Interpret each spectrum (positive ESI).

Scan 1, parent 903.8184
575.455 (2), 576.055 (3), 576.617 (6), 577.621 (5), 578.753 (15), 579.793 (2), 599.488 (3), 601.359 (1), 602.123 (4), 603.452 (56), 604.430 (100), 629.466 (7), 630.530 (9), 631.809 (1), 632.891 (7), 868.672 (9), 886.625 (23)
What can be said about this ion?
Ion formula probably C57H108NO6+. The selected precursor is its M+1 isotope peak. Retention time: 28.8 min.

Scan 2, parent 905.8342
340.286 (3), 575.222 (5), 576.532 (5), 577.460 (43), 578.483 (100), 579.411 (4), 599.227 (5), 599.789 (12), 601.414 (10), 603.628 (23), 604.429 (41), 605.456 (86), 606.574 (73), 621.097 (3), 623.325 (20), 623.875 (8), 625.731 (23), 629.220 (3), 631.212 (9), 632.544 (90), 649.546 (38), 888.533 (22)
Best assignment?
Ion formula probably C57H110NO6+. The selected precursor is its M+1 isotope peak. Retention time: 28.9 min.

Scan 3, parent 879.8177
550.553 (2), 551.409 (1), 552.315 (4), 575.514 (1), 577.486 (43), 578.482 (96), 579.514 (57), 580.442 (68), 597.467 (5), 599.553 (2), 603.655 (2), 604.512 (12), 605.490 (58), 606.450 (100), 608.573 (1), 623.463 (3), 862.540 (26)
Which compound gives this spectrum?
Ion formula probably C55H108NO6+. The selected precursor is its M+1 isotope peak. Retention time: 29.1 min.

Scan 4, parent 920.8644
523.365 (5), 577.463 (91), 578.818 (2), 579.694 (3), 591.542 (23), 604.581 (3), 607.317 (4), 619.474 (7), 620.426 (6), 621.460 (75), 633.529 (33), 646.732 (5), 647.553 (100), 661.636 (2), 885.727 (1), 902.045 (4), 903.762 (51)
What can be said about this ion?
Ion formula probably C58H114NO6+. Much of the strong signal is not assigned to this ion. Retention time: 29.1 min.

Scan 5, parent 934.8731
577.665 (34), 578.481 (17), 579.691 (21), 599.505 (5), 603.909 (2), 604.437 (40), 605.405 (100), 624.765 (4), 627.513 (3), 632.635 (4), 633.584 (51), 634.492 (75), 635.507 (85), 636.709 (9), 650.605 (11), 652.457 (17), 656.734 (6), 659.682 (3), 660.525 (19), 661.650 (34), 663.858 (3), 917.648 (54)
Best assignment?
Ion formula probably C59H116NO6+. Much of the strong signal is not assigned to this ion. Retention time: 29.3 min.

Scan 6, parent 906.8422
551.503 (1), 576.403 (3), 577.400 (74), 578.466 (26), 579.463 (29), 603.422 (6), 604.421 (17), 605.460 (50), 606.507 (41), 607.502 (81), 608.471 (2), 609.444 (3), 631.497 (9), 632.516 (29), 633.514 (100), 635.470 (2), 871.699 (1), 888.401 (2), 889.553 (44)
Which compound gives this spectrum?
Ion formula probably C57H112NO6+. This scan alone may not settle the call. Much of the strong signal is not assigned to this ion. Retention time: 29.3 min.

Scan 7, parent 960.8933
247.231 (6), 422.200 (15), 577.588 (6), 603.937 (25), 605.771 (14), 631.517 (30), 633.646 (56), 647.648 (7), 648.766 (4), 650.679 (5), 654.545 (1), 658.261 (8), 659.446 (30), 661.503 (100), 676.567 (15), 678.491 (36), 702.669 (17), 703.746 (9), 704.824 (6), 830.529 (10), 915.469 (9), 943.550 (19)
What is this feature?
Composition C61H118NO6+; not identified further. This scan alone may not settle the call. Much of the strong signal is not assigned to this ion. Retention time: 29.4 min.

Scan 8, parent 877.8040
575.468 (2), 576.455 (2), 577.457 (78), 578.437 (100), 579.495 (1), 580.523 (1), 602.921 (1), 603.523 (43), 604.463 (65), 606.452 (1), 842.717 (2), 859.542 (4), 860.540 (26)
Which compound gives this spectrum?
Ion formula probably C55H106NO6+. The selected precursor is its M+1 isotope peak. Retention time: 29.5 min.

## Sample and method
Source: Mus musculus
MS platform: LTQ-FT Thermo Scientific
Preparation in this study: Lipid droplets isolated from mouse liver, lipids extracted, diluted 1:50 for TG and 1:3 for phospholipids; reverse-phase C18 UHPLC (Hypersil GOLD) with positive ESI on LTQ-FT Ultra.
Study design: Lipid droplets were isolated from hepatocytes of mice that were fed normal chow, fasted, or fed a high-fat diet. Lipidomic profiles of triacylglycerols and phospholipids were compared to see how nutritional stress changes the lipid droplet lipidome.
Material: hepatocyte lipid droplets
Method: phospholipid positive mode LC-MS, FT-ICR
Treatment: fed high-fat diet
Genotype: wild type
Project: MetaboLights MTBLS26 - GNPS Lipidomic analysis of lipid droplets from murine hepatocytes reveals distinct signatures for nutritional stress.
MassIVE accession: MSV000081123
